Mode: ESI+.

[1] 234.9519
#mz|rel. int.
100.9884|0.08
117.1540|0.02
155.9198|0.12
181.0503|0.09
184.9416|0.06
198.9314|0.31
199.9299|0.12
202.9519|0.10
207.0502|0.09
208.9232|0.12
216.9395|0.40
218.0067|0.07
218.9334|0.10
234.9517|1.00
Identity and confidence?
Likely inorganic or metal-containing ion. A better scan would help confirm this. (p = 0.78). Elutes at 0.9 min.

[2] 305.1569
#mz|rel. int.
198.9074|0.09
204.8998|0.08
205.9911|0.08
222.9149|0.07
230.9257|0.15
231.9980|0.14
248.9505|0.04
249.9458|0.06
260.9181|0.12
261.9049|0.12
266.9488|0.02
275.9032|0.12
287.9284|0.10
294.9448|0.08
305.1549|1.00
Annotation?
Tentative composition C12H26NaO7+. Another ion of the same compound would help confirm this. Elutes at 1.3 min.

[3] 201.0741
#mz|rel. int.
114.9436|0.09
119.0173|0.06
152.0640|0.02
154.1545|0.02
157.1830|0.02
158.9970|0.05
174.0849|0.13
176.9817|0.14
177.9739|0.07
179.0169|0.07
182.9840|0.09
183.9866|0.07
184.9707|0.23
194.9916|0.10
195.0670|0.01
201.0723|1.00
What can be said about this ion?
Likely inorganic or metal-containing ion. A better scan would help confirm this. (p = 0.78). Elutes at 1.2 min.

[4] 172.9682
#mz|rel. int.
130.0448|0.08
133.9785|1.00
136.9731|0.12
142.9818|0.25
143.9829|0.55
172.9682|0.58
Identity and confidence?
Likely inorganic or metal-containing ion. A better scan would help confirm this. (p = 0.78). Elutes at 0.8 min.

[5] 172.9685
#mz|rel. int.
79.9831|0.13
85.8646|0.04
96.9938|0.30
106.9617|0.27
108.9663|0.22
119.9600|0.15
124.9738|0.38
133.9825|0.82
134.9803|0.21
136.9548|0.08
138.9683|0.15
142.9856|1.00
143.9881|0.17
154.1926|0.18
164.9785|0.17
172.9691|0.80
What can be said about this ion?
Likely inorganic or metal-containing ion. A better scan would help confirm this. (p = 0.78). Elutes at 1.3 min.

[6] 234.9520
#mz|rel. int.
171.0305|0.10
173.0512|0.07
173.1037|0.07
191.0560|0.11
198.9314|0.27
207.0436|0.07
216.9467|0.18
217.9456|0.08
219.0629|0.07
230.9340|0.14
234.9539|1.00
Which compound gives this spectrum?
Likely inorganic or metal-containing ion. A better scan would help confirm this. (p = 0.77). Elutes at 1.3 min.

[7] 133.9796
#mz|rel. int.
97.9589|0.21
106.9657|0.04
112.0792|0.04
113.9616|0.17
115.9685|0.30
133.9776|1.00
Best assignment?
Likely inorganic or metal-containing ion. A better scan would help confirm this. (p = 0.77). Elutes at 1.1 min.

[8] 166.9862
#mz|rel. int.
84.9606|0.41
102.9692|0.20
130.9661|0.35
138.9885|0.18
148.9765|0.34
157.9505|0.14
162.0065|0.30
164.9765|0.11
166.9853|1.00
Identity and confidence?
Likely inorganic or metal-containing ion. (p = 0.80). Elutes at 1.3 min.

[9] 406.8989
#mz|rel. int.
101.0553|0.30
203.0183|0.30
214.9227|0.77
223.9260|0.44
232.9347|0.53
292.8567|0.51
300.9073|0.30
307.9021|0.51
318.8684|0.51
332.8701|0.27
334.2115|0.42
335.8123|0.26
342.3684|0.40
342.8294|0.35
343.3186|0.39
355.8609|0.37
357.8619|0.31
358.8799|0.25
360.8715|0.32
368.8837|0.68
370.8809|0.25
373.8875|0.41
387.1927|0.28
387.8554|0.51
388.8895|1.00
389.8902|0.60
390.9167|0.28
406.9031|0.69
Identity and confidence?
Precursor loses H2O to 388.8895, 2 H2O to 370.8809. Elutes at 1.2 min.

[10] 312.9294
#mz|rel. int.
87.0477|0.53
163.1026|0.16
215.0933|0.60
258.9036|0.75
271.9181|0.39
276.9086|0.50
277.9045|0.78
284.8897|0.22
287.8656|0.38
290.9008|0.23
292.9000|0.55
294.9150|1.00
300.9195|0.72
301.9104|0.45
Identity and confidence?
Likely inorganic or metal-containing ion. A better scan would help confirm this. (p = 0.70). Elutes at 1.5 min.

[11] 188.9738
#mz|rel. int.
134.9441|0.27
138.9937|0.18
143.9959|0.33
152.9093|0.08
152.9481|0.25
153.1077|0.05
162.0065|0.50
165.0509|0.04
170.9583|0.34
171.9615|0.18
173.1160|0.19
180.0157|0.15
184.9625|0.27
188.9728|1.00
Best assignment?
Likely inorganic or metal-containing ion. A better scan would help confirm this. (p = 0.78). Elutes at 1.0 min.

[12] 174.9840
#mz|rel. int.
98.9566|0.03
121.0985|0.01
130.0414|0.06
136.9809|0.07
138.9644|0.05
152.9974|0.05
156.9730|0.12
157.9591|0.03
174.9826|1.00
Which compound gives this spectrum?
Likely inorganic or metal-containing ion. A better scan would help confirm this. (p = 0.78). Elutes at 0.8 min.

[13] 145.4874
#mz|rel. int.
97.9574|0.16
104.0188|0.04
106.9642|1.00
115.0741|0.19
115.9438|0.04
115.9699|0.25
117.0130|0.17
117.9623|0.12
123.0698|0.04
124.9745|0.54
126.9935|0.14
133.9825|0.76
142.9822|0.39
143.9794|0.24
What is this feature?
Likely inorganic or metal-containing ion. (p = 0.80). Elutes at 1.0 min.

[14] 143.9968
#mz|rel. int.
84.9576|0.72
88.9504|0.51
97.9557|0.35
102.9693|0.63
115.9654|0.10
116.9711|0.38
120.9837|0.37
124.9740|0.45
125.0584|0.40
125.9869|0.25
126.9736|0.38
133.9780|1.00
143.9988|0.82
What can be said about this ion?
Likely inorganic or metal-containing ion. (p = 0.80). Elutes at 0.9 min.

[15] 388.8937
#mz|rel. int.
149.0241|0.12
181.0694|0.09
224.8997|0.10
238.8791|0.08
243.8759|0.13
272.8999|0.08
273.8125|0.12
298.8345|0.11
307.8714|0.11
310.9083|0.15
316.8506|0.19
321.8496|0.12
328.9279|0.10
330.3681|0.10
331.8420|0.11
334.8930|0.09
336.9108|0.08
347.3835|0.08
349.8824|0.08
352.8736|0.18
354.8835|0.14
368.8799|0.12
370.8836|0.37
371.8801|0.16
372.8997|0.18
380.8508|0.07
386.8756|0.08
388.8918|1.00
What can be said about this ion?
Precursor loses H2O to 370.8836, 2 H2O to 352.8736. Elutes at 1.1 min.

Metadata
Mass spectrometer: maXis
Run type: blank
Method: C18 reverse phase, ESI positive, maXis
Study: Shiseido skin samples
